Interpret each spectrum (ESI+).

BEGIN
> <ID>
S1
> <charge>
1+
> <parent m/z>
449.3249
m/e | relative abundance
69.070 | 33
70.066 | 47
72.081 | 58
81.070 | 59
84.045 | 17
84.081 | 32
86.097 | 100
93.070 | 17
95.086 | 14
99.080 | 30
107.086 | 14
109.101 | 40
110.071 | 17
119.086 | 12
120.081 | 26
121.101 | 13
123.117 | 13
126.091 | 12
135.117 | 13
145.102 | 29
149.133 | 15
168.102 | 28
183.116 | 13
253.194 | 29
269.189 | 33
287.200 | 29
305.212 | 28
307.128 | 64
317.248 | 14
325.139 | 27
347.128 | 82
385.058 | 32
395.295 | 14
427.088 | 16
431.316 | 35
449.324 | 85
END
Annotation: Precursor loses H2O to 431.316, 3 H2O to 395.295. Low-mass fragments fit 149.133 C11H17+, 145.102 C11H13+, 135.117 C10H15+, 123.117 C9H15+, 121.101 C9H13+, 120.081 C8H10N+, 119.086 C9H11+, 110.071 C5H8N3+, 109.101 C8H13+, 107.086 C8H11+, 95.086 C7H11+, 93.070 C7H9+, 86.097 C5H12N+, 84.081 C5H10N+, 84.045 C4H6NO+, 81.070 C6H9+, 72.081 C4H10N+, 70.066 C4H8N+, 69.070 C5H9+. Possible markers: 120.081 (phenylalanine immonium), 110.071 (histidine immonium), 86.097 (leucine or isoleucine immonium). Observed at 187 s.

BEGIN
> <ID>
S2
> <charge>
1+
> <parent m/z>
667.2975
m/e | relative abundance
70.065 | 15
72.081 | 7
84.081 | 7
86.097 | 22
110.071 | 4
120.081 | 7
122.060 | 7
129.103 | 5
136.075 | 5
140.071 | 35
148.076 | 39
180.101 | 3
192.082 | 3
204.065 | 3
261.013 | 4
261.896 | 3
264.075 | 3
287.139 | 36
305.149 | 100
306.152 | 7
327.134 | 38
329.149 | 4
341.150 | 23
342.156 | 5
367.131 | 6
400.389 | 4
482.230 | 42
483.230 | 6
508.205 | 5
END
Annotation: Ion C34H43N4O10+, likely [M+H]+ of C34H42N4O10; structure open. Confidence 0.74. Observed at 183 s.
Structure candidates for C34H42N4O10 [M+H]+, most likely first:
COC(=O)C1C(=O)c2c([nH]c(CC3NC(=O)C(C)=C3CCO)c2C)C1c1[nH]c(CC2NC(=O)C(C(O)CO)=C2C)c(C)c1CCC(=O)O (in silico): 7%
Cc1c(C=O)[nH]c(Cc2[nH]c3c(c2C)C(=O)C(C(=O)O)C3c2[nH]c(CC3NC(=O)C(C(O)CO)C3C)c(C)c2CCC(=O)O)c1CCO (in silico): 3%
other: 90%
Assigned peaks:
m/z 70.065 C4H8N+
m/z 72.081 C4H10N+
m/z 84.081 C5H10N+
m/z 86.097 C5H12N+
m/z 110.071 C5H8N3+
m/z 120.081 C8H10N+
m/z 122.060 C7H8NO+
m/z 129.103 C6H13N2O+
m/z 136.075 C8H10NO+
m/z 140.071 C7H10NO2+
m/z 148.076 C9H10NO+
m/z 287.139 C16H19N2O3+
m/z 305.149 C16H21N2O4+
m/z 327.134 C18H19N2O4+
m/z 329.149 C18H21N2O4+
m/z 341.150 C19H21N2O4+
m/z 482.230 C26H32N3O6+
m/z 483.230 C30H31N2O4+

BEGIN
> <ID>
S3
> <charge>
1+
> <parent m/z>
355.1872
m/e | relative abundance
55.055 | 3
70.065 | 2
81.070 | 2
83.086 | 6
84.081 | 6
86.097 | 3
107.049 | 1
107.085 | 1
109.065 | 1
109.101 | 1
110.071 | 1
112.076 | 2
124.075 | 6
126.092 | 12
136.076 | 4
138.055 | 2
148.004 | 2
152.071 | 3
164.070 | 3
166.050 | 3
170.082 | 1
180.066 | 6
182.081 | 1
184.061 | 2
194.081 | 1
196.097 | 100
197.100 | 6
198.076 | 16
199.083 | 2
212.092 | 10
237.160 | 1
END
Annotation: Ion formula C20H28NaO4+; adduct and structure open. Another ion of the same compound would help confirm this. Much of the strong signal is not assigned to this ion. Observed at 186 s.

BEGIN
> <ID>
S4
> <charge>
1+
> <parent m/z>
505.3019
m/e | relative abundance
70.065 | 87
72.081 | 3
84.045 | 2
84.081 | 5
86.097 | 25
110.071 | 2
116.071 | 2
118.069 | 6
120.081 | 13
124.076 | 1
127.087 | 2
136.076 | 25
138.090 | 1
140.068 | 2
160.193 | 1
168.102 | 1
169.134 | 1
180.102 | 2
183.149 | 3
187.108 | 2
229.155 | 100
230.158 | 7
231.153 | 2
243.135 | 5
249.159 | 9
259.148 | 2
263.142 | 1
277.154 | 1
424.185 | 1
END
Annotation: Tentatively CCC(C)C(NC(=O)C1CCCN1C(=O)C(NC(=O)C(N)Cc1ccc(O)cc1)C(C)CC)C(=O)O or a related isomer (C26H40N4O6, [M+H]+). Confidence 0.53. Observed at 185 s.
Assigned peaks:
m/z 70.065 C4H8N+
m/z 84.081 C5H10N+
m/z 86.097 C5H12N+
m/z 120.081 C8H10N+
m/z 136.076 C8H10NO+
m/z 229.155 C11H21N2O3+
m/z 243.135 C11H19N2O4+
m/z 249.159 C14H21N2O2+

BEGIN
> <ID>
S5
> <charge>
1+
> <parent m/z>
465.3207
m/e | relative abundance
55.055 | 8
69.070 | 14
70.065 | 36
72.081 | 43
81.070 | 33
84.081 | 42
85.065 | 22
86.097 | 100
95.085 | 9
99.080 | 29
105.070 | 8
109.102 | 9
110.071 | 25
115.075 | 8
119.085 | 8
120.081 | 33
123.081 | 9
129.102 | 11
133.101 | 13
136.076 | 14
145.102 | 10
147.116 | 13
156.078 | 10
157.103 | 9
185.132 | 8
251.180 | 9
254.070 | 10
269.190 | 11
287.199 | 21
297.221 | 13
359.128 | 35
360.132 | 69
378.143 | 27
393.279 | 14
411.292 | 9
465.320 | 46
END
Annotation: Low-mass fragments fit 147.116 C11H15+, 145.102 C11H13+, 133.101 C10H13+, 123.081 C8H11O+, 120.081 C8H10N+, 119.085 C9H11+, 109.102 C8H13+, 105.070 C8H9+, 95.085 C7H11+, 86.097 C5H12N+, 85.065 C5H9O+, 84.081 C5H10N+, 81.070 C6H9+, 72.081 C4H10N+, 70.065 C4H8N+, 69.070 C5H9+, 55.055 C4H7+. Possible markers: 120.081 (phenylalanine immonium), 86.097 (leucine or isoleucine immonium), 84.081 (lysine or pipecolate immonium). Observed at 187 s.

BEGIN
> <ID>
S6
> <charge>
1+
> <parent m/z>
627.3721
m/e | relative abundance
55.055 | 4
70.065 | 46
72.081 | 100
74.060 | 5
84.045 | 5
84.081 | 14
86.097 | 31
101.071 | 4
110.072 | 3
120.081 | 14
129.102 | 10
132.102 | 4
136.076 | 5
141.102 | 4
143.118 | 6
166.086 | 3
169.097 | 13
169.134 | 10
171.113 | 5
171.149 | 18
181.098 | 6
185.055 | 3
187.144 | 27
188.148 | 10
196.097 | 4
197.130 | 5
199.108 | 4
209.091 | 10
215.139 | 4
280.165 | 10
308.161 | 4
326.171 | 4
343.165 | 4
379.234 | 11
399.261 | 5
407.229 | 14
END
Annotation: Ion C29H51N6O9+, likely [M+H]+ of C29H50N6O9; structure open. Confidence 0.75. Observed at 184 s.
Structure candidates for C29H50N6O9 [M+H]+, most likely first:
CC(C)CC(NC(=O)C(C)NC(=O)C(NC(=O)C(NC(=O)C1CCCN1C(=O)C(N)CCC(=O)O)C(C)C)C(C)C)C(=O)O (in silico): 12%
other: 88%
Assigned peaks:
m/z 55.055 C4H7+
m/z 70.065 C4H8N+
m/z 72.081 C4H10N+
m/z 74.060 C3H8NO+
m/z 84.045 C4H6NO+
m/z 84.081 C5H10N+
m/z 86.097 C5H12N+
m/z 101.071 C4H9N2O+
m/z 120.081 C8H10N+
m/z 129.102 C6H13N2O+
m/z 132.102 C6H14NO2+
m/z 136.076 C8H10NO+
m/z 143.118 C7H15N2O+
m/z 169.097 C8H13N2O2+
m/z 169.134 C9H17N2O+
m/z 171.113 C8H15N2O2+
m/z 171.149 C9H19N2O+
m/z 181.098 C9H13N2O2+
m/z 187.144 C9H19N2O2+
m/z 197.130 C10H17N2O2+
m/z 280.165 C14H22N3O3+

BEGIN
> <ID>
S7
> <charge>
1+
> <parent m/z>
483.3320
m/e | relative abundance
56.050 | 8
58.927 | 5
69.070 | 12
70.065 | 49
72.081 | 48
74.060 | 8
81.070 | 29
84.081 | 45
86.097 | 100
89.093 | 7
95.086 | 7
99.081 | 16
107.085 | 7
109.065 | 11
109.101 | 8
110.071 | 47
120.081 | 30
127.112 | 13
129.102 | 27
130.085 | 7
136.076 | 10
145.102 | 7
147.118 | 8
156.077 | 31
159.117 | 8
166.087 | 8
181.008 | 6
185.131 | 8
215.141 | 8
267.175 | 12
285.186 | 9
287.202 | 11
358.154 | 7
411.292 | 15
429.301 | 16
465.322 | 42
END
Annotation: Ion formula probably C28H43N4O3+. Confidence 0.69. Observed at 184 s.
Assigned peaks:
m/z 56.050 C3H6N+
m/z 69.070 C5H9+
m/z 70.065 C4H8N+
m/z 72.081 C4H10N+
m/z 74.060 C3H8NO+
m/z 81.070 C6H9+
m/z 84.081 C5H10N+
m/z 86.097 C5H12N+
m/z 95.086 C7H11+
m/z 99.081 C6H11O+
m/z 107.085 C8H11+
m/z 109.065 C7H9O+
m/z 109.101 C8H13+
m/z 110.071 C5H8N3+
m/z 120.081 C8H10N+
m/z 127.112 C8H15O+
m/z 129.102 C6H13N2O+
m/z 136.076 C8H10NO+
m/z 145.102 C11H13+
m/z 147.118 C11H15+
m/z 156.077 C6H10N3O2+
m/z 159.117 C12H15+
m/z 166.087 C9H12NO2+
m/z 267.175 C19H23O+
m/z 285.186 C19H25O2+
m/z 287.202 C19H27O2+
m/z 429.301 C28H37N4+ (loss of 3 H2O)
m/z 465.322 C28H41N4O2+ (loss of H2O)

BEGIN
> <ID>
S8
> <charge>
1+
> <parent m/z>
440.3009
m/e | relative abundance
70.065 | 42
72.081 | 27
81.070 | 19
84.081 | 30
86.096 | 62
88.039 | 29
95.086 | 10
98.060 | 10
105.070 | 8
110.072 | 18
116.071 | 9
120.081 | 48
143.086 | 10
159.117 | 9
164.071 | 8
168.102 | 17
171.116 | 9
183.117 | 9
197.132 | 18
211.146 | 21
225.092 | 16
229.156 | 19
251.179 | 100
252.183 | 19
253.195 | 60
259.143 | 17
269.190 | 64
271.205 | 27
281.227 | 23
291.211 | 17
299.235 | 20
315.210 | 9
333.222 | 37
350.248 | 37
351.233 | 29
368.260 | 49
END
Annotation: Low-mass fragments fit 171.116 C13H15+, 159.117 C12H15+, 143.086 C11H11+, 120.081 C8H10N+, 116.071 C5H10NO2+, 105.070 C8H9+, 98.060 C5H8NO+, 95.086 C7H11+, 88.039 C3H6NO2+, 86.096 C5H12N+, 84.081 C5H10N+, 81.070 C6H9+, 72.081 C4H10N+, 70.065 C4H8N+. Possible markers: 120.081 (phenylalanine immonium), 86.096 (leucine or isoleucine immonium), 84.081 (lysine or pipecolate immonium). Observed at 184 s.
